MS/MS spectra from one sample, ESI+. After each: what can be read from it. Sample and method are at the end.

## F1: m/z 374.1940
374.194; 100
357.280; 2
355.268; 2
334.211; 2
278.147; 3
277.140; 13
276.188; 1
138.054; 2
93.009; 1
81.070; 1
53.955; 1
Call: Tentative composition C19H29NNaO5+. A better scan would help confirm this. Estimated probability 0.82. RT 3.9 min.
Peaks: 81.070 C6H9+; 277.140 C14H22NaO4+ (C5H7NO lost); 374.194 C19H29NNaO5+ (precursor)
Possible structures for C19H29NO5 [M+Na]+ (probability): dipivefrin, CNCC(O)c1ccc(OC(=O)C(C)(C)C)c(OC(=O)C(C)(C)C)c1: 34%; other: 66%

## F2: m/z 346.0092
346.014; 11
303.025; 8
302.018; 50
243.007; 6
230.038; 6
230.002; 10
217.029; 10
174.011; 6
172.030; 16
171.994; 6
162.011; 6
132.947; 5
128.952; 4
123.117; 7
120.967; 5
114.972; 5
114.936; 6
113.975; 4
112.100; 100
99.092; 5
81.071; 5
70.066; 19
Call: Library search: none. No confident formula. Losses from the precursor: CO2 to 302.018. Low-mass fragments fit 123.117 C9H15+, 81.071 C6H9+, 70.066 C4H8N+. Commonly read as 70.066 (proline immonium), though other structures fit. RT 3.9 min.

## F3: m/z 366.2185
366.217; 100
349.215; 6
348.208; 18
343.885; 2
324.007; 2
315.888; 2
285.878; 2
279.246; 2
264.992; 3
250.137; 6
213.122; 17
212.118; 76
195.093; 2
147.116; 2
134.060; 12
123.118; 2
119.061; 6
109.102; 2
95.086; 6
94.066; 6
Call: Likely formula C22H27N3O2 ([M+H]+, ion C22H28N3O2+). Class: Benzene and substituted derivatives. Estimated probability 0.87. RT 3.9 min.
Peaks: 94.066 C6H8N+; 95.086 C7H11+; 134.060 C8H8NO+; 212.118 C13H14N3+ (C9H14O2 lost); 348.208 C22H26N3O+ (H2O lost); 366.217 C22H28N3O2+ (precursor)

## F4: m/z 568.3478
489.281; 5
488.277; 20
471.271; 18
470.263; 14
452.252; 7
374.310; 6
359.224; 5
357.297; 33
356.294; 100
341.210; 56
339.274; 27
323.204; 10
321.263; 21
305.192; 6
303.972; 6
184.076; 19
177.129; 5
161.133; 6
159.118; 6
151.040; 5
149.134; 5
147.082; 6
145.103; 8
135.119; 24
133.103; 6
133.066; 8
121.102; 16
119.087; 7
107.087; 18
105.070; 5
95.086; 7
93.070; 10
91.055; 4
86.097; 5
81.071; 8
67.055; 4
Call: Tentative composition C30H50NO9+. Estimated probability 0.51. RT 3.9 min.
Peaks: 67.055 C5H7+; 81.071 C6H9+; 86.097 C5H12N+; 91.055 C7H7+; 93.070 C7H9+; 95.086 C7H11+; 105.070 C8H9+; 159.118 C12H15+; 161.133 C12H17+; 184.076 C12H10NO+; 321.263 C17H37O5+; 356.294 C24H38NO+; 470.263 C28H38O6+•; 471.271 C28H39O6+ (C2H11NO3 lost); 488.277 C28H40O7+•

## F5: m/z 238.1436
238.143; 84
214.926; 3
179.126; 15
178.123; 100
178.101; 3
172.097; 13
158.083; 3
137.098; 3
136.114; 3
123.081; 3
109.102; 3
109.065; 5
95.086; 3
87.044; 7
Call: Likely formula C13H19NO3 ([M+H]+, ion C13H20NO3+). Estimated probability 0.82. RT 4.0 min.
Peaks: 87.044 C4H7O2+ (C9H13NO lost); 109.065 C7H9O+ (C6H11NO2 lost); 172.097 C8H14NO3+ (C5H6 lost); 178.123 C11H16NO+ (C2H4O2 lost); 238.143 C13H20NO3+ (precursor)
Possible structures for C13H19NO3 [M+H]+ (probability): CC(=O)OCCN1C2C=CC1C(C)C(=O)C2C: 11%; other: 89%

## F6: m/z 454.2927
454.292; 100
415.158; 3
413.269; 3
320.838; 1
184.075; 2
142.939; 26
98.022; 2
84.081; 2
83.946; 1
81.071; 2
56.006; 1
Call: The ion is C26H41NNaO4+. This ion alone may not settle the call. RT 4.0 min.

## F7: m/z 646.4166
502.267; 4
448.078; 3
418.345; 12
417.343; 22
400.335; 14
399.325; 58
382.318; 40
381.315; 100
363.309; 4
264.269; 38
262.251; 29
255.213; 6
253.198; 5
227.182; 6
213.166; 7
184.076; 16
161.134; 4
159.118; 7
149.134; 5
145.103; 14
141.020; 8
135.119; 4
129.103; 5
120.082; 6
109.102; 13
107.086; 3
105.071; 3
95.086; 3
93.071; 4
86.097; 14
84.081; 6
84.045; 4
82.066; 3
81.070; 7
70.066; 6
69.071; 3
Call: Tentative composition C33H60NO11+. RT 4.0 min.

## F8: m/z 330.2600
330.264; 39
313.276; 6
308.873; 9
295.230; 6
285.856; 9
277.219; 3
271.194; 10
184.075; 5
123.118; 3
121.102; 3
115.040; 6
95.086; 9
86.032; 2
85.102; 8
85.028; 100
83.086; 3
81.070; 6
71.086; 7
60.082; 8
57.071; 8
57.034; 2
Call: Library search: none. No confident formula. Low-mass fragments fit 115.040 C5H7O3+, 95.086 C7H11+, 85.102 C6H13+, 85.028 C4H5O2+, 81.070 C6H9+, 71.086 C5H11+, 60.082 C3H10N+, 57.071 C4H9+. Commonly read as 85.028 (the acylcarnitine marker), though other structures fit. RT 4.0 min.

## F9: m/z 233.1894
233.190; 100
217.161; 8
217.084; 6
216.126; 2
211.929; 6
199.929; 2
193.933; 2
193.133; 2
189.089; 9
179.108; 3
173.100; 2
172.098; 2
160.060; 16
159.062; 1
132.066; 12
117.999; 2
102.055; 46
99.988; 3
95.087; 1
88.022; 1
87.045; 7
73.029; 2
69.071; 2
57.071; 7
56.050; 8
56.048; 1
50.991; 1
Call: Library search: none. No confident formula. Low-mass fragments fit 57.071 C4H9+. RT 4.0 min.

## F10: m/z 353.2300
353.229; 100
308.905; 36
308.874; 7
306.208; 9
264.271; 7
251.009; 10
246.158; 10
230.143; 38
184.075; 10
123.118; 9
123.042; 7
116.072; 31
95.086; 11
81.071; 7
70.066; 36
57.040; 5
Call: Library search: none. No confident formula. Low-mass fragments fit 95.086 C7H11+, 81.071 C6H9+, 70.066 C4H8N+. Commonly read as 70.066 (proline immonium), though other structures fit. RT 4.0 min.

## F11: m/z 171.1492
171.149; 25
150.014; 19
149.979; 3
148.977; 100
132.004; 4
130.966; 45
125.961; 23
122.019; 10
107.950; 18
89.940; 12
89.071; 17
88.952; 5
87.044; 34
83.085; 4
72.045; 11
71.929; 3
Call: Tentative composition C9H19N2O+. Much of the strong signal is not assigned to this ion. RT 4.0 min.

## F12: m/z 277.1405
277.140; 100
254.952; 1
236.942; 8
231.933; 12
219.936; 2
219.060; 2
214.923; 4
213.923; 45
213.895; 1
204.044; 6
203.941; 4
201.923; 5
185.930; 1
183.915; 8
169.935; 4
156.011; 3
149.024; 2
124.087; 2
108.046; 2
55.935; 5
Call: The ion is C14H22NaO4+. This ion alone may not settle the call. RT 4.0 min.

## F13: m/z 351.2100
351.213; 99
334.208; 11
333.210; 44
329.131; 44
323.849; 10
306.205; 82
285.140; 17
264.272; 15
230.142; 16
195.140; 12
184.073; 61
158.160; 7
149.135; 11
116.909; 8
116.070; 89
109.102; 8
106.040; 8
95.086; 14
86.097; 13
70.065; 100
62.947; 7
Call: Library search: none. No confident formula. Low-mass fragments fit 116.070 C5H10NO2+, 109.102 C8H13+, 95.086 C7H11+, 86.097 C5H12N+, 70.065 C4H8N+. Commonly read as 70.065 (proline immonium), though other structures fit. RT 4.0 min.

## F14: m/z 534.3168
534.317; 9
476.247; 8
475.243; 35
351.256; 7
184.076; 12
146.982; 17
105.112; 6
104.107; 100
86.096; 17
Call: Tentatively the lipid LPC 16:0;O (C24H50NO8P, [M+Na]+). Estimated probability 0.97. RT 4.1 min.
Peaks: 86.096 C5H12N+; 104.107 C5H14NO+; 146.982 C2H5NaO4P+; 184.076 C12H10NO+; 475.243 C21H41NaO8P+ (C3H9N lost); 534.317 C24H50NNaO8P+ (precursor)

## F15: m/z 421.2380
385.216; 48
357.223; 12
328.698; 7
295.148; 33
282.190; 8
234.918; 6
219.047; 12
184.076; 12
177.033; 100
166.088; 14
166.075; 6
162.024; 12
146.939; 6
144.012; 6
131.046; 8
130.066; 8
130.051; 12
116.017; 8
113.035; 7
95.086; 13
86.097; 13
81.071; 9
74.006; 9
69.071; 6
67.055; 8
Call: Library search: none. No confident formula. Losses from the precursor: 2 H2O to 385.216, CH2O2 + H2O to 357.223. Low-mass fragments fit 130.066 C9H8N+, 95.086 C7H11+, 86.097 C5H12N+, 81.071 C6H9+, 69.071 C5H9+, 67.055 C5H7+. RT 4.1 min.

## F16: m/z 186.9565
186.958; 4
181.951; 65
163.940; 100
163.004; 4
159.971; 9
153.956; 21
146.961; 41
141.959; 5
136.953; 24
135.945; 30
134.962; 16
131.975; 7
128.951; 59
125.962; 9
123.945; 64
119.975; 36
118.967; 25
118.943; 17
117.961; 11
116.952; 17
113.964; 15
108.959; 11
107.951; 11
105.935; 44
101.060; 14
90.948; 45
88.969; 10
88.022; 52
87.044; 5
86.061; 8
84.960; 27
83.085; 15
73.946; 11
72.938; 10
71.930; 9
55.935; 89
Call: Reads as inorganic or metal-containing ion. Estimated probability 0.80. RT 4.1 min.

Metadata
Source: Homo sapiens
Instrument: Q Exactive
Preparation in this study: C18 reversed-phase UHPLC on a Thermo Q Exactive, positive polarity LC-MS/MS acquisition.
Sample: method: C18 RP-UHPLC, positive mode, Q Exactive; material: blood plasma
Title: ONR HumanStudy
